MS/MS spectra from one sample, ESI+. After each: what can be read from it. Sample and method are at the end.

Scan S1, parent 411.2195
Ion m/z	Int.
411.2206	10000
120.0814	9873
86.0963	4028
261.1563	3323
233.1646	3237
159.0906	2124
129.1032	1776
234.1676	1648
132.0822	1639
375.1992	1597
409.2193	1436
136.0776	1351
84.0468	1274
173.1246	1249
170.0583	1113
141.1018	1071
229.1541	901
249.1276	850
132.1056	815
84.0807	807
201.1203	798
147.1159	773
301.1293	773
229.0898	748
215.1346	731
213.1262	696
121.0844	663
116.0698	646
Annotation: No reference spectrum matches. No formula scored well. Neutral losses: 2 H2O to 375.1992. By mass alone: 129.1032 C6H13N2O+, 120.0814 C8H10N+, 86.0963 C5H12N+, 84.0807 C5H10N+. RT 177 s.

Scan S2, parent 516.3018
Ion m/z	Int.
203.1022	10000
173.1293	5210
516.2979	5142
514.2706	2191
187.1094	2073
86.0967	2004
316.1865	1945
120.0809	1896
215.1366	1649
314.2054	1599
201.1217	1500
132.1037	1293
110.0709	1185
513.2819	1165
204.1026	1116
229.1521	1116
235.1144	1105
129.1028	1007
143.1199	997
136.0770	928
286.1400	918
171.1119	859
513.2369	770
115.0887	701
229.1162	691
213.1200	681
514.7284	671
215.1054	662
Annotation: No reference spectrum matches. No formula scored well. By mass alone: 129.1028 C6H13N2O+, 120.0809 C8H10N+, 110.0709 C5H8N3+, 86.0967 C5H12N+. RT 169 s.

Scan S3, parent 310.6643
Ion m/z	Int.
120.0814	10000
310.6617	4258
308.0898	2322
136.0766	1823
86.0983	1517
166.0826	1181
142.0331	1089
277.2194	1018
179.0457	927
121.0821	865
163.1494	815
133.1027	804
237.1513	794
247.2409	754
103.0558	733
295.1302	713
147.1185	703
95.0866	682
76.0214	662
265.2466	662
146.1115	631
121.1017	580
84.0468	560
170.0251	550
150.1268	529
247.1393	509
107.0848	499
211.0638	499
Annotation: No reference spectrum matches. No formula scored well. RT 169 s.

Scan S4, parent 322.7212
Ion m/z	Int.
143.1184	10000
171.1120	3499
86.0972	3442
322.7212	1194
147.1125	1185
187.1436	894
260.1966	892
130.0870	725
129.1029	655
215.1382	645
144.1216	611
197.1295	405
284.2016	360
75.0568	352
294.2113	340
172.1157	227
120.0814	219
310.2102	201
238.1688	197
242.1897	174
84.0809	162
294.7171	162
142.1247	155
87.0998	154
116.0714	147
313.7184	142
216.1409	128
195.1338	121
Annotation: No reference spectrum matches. No formula scored well. By mass alone: 86.0972 C5H12N+. RT 169 s.

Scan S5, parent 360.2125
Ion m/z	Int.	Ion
201.1240	10000	C9H17N2O3+
229.1189	5557	C10H17N2O4+
132.1008	2581
360.2118	2026	precursor
86.0980	1881
120.0798	1709
143.1188	1511	C7H15N2O+
136.0756	1346	C8H10NO+
215.1396	1274	C10H19N2O3+
202.1251	1122
116.0699	1056	C5H10NO2+
228.1332	1010
189.1234	977	C8H17N2O3+
213.1239	944	C10H17N2O3+
263.1419	812
358.2330	673
230.1197	667
213.1562	660
245.1297	634	C14H17N2O2+
358.1822	627
342.2075	594
156.1028	587	C8H14NO2+
283.1065	587
129.1024	574	C6H13N2O+
227.1747	574	C12H23N2O2+
201.0960	568
249.1599	555	C14H21N2O2+
247.1414	535
Annotation: Likely formula C16H29N3O6 ([M+H]+, ion C16H30N3O6+). Estimated probability 0.78. RT 169 s.
Structure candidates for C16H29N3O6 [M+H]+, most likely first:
Asp-Ile-Leu, CCC(C)C(NC(=O)C(N)CC(=O)O)C(=O)NC(CC(C)C)C(=O)O 0.15
Asp-Ile-Ile, CCC(C)C(NC(=O)C(NC(=O)C(N)CC(=O)O)C(C)CC)C(=O)O 0.10
Asp-Leu-Leu, CC(C)CC(NC(=O)C(CC(C)C)NC(=O)C(N)CC(=O)O)C(=O)O 0.06
Glu-Val-Leu, CC(C)CC(NC(=O)C(NC(=O)C(N)CCC(=O)O)C(C)C)C(=O)O 0.03
something else 0.66

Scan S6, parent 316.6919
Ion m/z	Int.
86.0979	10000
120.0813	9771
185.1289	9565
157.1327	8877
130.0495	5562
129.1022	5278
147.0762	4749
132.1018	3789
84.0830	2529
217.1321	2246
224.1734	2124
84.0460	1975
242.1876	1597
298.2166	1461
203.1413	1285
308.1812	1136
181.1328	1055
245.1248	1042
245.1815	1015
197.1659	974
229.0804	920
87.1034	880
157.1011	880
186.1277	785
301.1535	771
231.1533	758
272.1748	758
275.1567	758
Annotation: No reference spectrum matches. No formula scored well. RT 165 s.

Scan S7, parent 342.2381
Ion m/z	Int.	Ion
342.2375	10000	precursor
229.1547	6494	C11H21N2O3+
86.0974	3086	C5H12N+
213.1597	2529	C11H21N2O2+
211.1424	1545
183.1493	1539	C10H19N2O+
185.1644	1534	C10H21N2O+
120.0820	787
227.1736	727
199.1813	703	C11H23N2O+
231.1682	656
230.1601	532
118.0887	372
116.0698	336	C5H10NO2+
245.1842	323
340.1920	274
132.1006	261
212.1452	242
134.0968	227
244.1165	220
201.1191	197
228.1818	192
326.2396	188
165.1002	184
184.1548	177
227.1387	164
340.7136	156
136.0741	145
Annotation: [M+H]+ of C17H31N3O4; probably diprotin A, CCC(C)C(N)C(=O)N1CCCC1C(=O)NC(C(=O)O)C(C)CC or a near isomer. Class: Carboxylic acids and derivatives. This scan alone may not settle the call. Estimated probability 0.87. RT 168 s.
Structure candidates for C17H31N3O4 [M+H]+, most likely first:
diprotin A, CCC(C)C(N)C(=O)N1CCCC1C(=O)NC(C(=O)O)C(C)CC 0.29
Leu-Pro-Ile, CCC(C)C(NC(=O)C1CCCN1C(=O)C(N)CC(C)C)C(=O)O 0.06
Ile-Pro-Leu, CCC(C)C(N)C(=O)N1CCCC1C(=O)NC(CC(C)C)C(=O)O 0.03
Leu-Pro-Leu, CC(C)CC(N)C(=O)N1CCCC1C(=O)NC(CC(C)C)C(=O)O 0.03
something else 0.59

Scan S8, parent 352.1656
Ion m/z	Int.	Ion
120.0816	10000	C8H10N+
352.1649	5625	precursor
219.1160	2859
188.0706	2188	C11H10NO2+
205.0934	1849
191.1181	1272	C11H15N2O+
350.2042	945
86.0980	894
242.1174	739	C15H16NO2+
175.0854	624
146.0605	602	C9H8NO+
211.1421	521
306.1606	521	C19H20N3O+ loss of CH2O2
103.0542	504	C8H7+
201.1198	498
288.1283	470
132.0991	441
189.0763	412
116.0713	406	C5H10NO2+
143.1223	395
317.1352	389
159.0957	384
203.1397	384
129.1019	332
130.0660	327
187.1376	327
118.0676	321
132.0824	321
Annotation: [M+H]+ of C20H21N3O3; a weak lead is Trp-Phe, NC(Cc1c[nH]c2ccccc12)C(=O)NC(Cc1ccccc1)C(=O)O or something close to it. This scan alone may not settle the call. Estimated probability 0.54. RT 179 s.
Structure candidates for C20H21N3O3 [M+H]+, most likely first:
Trp-Phe, NC(Cc1c[nH]c2ccccc12)C(=O)NC(Cc1ccccc1)C(=O)O 0.13
something else 0.87

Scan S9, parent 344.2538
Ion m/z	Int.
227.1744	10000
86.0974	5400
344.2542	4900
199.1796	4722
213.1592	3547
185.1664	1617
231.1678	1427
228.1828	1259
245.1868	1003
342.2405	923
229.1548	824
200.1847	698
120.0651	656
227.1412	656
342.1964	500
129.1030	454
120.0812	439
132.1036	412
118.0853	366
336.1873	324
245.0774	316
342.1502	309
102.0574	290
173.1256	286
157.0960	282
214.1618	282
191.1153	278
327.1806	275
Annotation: Composition C17H34N3O4+; not identified further. This scan alone may not settle the call. RT 174 s.

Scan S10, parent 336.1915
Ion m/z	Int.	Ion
120.0810	10000	C8H10N+
177.1030	9961	C10H13N2O+
205.0959	6494
132.1032	2620
86.0970	2568	C5H12N+
336.1931	1978	precursor
334.1809	989
178.1017	765
121.0844	744
206.0963	673
166.0865	663	C9H12NO2+
316.1609	612
334.6860	591
113.0565	561
175.0871	561	C10H11N2O+
229.1626	561
221.0918	540	C11H13N2O3+
130.0645	530	C9H8N+
239.1720	530
159.0923	510	C10H11N2+
158.0609	500	C10H8NO+
215.1370	500
162.0257	489
223.1047	489
171.1140	469	C8H15N2O2+
217.1218	459	C14H17O2+
175.1144	438
136.0757	428	C8H10NO+
Annotation: Likely formula C17H25N3O4 ([M+H]+, ion C17H26N3O4+). Estimated probability 0.96. RT 168 s.
Structure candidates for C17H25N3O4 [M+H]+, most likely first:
Gly-Phe-Leu, CC(C)CC(NC(=O)C(Cc1ccccc1)NC(=O)CN)C(=O)O 0.19
Gly-Phe-Ile, CCC(C)C(NC(=O)C(Cc1ccccc1)NC(=O)CN)C(=O)O 0.09
something else 0.72

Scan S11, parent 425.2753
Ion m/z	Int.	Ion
425.2756	10000	precursor
211.1445	9521	C11H19N2O2+
310.2131	7363	C16H28N3O3+
120.0801	4917	C8H10N+
183.1486	3164	C10H19N2O+
229.1553	2717	C11H21N2O3+
197.1286	1919	C10H17N2O2+
334.1540	1846
169.1297	1787
86.0988	1615
136.0775	1169
423.2151	1161
159.0942	1079
311.2112	1071	C20H27N2O+
213.1235	947	C10H17N2O3+
129.1034	865	C6H13N2O+
175.0865	848	C10H11N2O+
215.1378	807
306.1545	758
282.2122	742
212.1464	659
141.1010	585
423.2597	576
116.0699	527	C5H10NO2+
110.0671	519
308.1461	511
175.1194	494	C6H15N4O2+
189.1124	494	C9H17O4+
Annotation: Tentative composition C21H37N4O5+. This scan alone may not settle the call. Estimated probability 0.77. RT 177 s.

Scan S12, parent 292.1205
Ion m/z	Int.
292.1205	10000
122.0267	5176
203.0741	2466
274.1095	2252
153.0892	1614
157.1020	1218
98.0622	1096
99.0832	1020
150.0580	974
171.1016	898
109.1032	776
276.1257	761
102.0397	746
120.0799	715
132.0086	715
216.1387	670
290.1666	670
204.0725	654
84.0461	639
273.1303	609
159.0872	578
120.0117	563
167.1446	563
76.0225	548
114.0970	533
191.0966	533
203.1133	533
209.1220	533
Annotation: Tentative composition C12H22NO5S+. This scan alone may not settle the call. RT 174 s.

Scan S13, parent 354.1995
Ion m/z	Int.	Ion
129.1020	10000	C6H13N2O+
116.0708	7900	C5H10NO2+
211.1458	5991
157.0973	4390	C7H13N2O2+
126.0554	3767	C6H8NO2+
120.0823	3396
354.1989	3066	precursor
239.1423	2786
86.0983	2634
98.0626	2507
159.0891	1794	C8H12N2Na+
234.1271	1755
351.7184	1349
130.0654	1285	C9H8N+
147.1115	1247
334.1601	1234
306.1541	1119
130.0861	942	C6H12NO2+
246.1904	929
233.0752	891
115.0528	865
268.1442	865
170.0627	853
218.1496	853	C9H20N3O3+
215.1379	801	C8H20N2NaO3+
195.0883	776
143.0836	764
212.1404	751
Annotation: Tentative composition C15H29N3NaO5+. Another ion of the same compound would help confirm this. Estimated probability 0.79. RT 173 s.

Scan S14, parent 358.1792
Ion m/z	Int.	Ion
116.0705	10000	C5H10NO2+
215.1204	9175
86.0974	3462	C5H12N+
243.1177	2703	C11H19N2O2S+
172.0765	2117	C11H10NO+
130.0861	1625	C6H12NO2+
356.6580	1158
159.0915	1025	C10H11N2+
102.0388	999
84.0483	985
131.0883	959	C7H15S+
216.1234	892
84.0819	826	C5H10N+
229.1538	812	C11H21N2O3+
173.0786	772
358.1744	772
244.1232	759
297.2216	732
285.1099	706
296.2171	706
129.0630	679
201.1212	639
250.1742	639
195.0767	612	C9H11N2O3+
213.1604	612	C11H21N2O2+
120.0799	599
225.1272	559	C8H21N2O3S+
336.0760	559
Annotation: Likely formula C16H27N3O4S ([M+H]+, ion C16H28N3O4S+). Class: Carboxylic acids and derivatives. Estimated probability 0.80. RT 179 s.

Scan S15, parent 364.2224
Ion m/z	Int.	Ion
120.0812	10000	C8H10N+
219.1487	5430	C13H19N2O+
247.1433	5293	C14H19N2O2+
364.2249	2239	precursor
362.2058	1143
217.1526	1090
136.0752	993	C8H10NO+
121.0848	901
86.0975	823	C5H12N+
116.0698	630
248.1420	625
304.1555	475	C17H22NO4+ loss of C2H8N2
362.2548	465
220.1563	446
258.1531	412
215.1358	388
348.1518	373
362.1535	359
320.1846	354
110.0705	349
312.1122	320
344.1509	320
207.1149	315
344.2431	310
155.0858	266
318.1739	257
84.0810	252
249.1551	252
Annotation: [M+H]+ of C19H29N3O4; a weak lead is Val-Phe-Val, CC(C)C(N)C(=O)NC(Cc1ccccc1)C(=O)NC(C(=O)O)C(C)C or something close to it. Estimated probability 0.52. RT 170 s.
Structure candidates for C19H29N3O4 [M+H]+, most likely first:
Phe-Val-Val, CC(C)C(NC(=O)C(NC(=O)C(N)Cc1ccccc1)C(C)C)C(=O)O 0.23
Val-Phe-Val, CC(C)C(N)C(=O)NC(Cc1ccccc1)C(=O)NC(C(=O)O)C(C)C 0.07
something else 0.70

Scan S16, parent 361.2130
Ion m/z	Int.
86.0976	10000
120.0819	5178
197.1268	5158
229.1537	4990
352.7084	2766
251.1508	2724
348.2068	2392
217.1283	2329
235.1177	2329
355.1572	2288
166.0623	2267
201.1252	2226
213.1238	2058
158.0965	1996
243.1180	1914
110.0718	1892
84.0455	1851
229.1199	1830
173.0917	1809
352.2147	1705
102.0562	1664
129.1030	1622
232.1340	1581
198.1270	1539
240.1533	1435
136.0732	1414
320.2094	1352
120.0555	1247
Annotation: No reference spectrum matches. No formula scored well. By mass alone: 173.0917 C7H13N2O3+, 158.0965 C11H12N+, 129.1030 C6H13N2O+, 120.0555 C6H6N3+. RT 173 s.

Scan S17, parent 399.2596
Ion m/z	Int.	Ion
229.1543	10000	C11H21N2O3+
86.0975	4187	C5H12N+
143.1174	3950	C7H15N2O+
120.0810	3904	C8H10N+
171.1113	3208
159.0919	1450	C10H11N2+
399.2545	1425
343.8700	1243
397.7114	1205
230.1595	1134
185.0933	1069	C8H13N2O3+
121.0868	844
397.1642	741
116.0721	683
344.2080	670
231.0820	657
294.8470	619
239.1401	554	C12H19N2O3+
262.1038	541
270.1807	528	C13H24N3O3+
170.0596	496	C11H8NO+
284.1895	477
267.1101	470
173.1299	464
365.1852	451
157.0959	425
197.1049	412
130.0673	406
Annotation: Tentative composition C19H35N4O5+. Estimated probability 0.65. RT 176 s.

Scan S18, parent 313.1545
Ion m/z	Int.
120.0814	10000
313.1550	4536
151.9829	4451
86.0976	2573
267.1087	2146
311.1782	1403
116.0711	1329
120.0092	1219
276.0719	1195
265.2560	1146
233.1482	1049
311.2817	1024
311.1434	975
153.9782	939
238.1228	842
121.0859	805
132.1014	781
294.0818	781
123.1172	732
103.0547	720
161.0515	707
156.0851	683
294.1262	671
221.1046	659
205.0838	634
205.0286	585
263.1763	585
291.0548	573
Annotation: [M+H]+ of C18H20N2O3; a weak lead is Phe-Phe, NC(Cc1ccccc1)C(=O)NC(Cc1ccccc1)C(=O)O or something close to it. RT 172 s.

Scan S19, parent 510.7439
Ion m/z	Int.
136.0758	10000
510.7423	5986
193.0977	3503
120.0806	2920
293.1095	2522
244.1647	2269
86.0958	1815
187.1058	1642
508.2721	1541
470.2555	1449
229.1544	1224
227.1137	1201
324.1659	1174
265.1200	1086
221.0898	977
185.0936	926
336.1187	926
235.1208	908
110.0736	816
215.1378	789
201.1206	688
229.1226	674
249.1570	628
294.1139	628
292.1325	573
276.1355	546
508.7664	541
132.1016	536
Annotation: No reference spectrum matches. No formula scored well. By mass alone: 120.0806 C8H10N+, 86.0958 C5H12N+. RT 164 s.

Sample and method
Organism: Mus musculus
Mass spectrometer: maXis
Study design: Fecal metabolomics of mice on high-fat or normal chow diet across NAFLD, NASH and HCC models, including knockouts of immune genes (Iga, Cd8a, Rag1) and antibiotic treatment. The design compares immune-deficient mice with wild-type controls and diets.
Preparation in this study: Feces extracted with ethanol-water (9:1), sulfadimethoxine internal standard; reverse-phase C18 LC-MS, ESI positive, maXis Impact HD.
Genotype: wild type
Antibiotics: none
Time: 6 months
Material: feces
Health: obese only
Method: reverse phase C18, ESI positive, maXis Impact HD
Treatment: high-fat diet
Extract: ethanol-water (9:1)
Strain: C57Bl/6
Study: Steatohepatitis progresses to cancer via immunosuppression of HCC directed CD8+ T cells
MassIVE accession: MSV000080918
